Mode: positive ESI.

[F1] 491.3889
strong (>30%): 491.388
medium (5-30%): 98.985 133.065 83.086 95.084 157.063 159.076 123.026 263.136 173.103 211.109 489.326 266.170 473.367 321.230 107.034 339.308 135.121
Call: Low-mass fragments fit 159.076 C6H11N2O3+, 83.086 C6H11+. tR 9.1 min.

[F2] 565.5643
strong (>30%): 565.568 [C36H73N2O2+ (precursor)] 282.280 [C18H36NO+] 310.311 [C20H40NO+]
medium (5-30%): 327.336 [C20H43N2O+] 281.294 [C18H37N2+] 283.285 309.326 [C20H41N2+] 299.306 [C18H39N2O+] 311.315 300.310
weak (<5%): 233.175 328.348 175.136 157.121
Call: [M+H]+ of C36H72N2O2; probably N-[2-(hexadecanoylamino)ethyl]octadecanamide, CCCCCCCCCCCCCCCCCC(=O)NCCNC(=O)CCCCCCCCCCCCCCC or a near isomer. Estimated probability 0.72. tR 9.1 min.
Chance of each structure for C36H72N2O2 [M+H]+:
- 0.72 N-[2-(hexadecanoylamino)ethyl]octadecanamide, CCCCCCCCCCCCCCCCCC(=O)NCCNC(=O)CCCCCCCCCCCCCCC
- 0.28 something else

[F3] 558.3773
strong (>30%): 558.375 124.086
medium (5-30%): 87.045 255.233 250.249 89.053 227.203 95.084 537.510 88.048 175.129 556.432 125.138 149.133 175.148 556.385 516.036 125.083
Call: Low-mass fragments fit 149.133 C11H17+, 87.045 C4H7O2+. tR 9.1 min.

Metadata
Species: Homo sapiens
Acquired on: maXis impact HD
Study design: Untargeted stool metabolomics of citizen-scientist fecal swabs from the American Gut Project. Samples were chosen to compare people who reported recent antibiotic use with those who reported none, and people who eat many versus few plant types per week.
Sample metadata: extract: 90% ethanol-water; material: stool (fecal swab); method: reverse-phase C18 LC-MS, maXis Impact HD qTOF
Dataset: American Gut Phase 1 - Metabolomics
Keywords: human, stool, fecal, metabolome
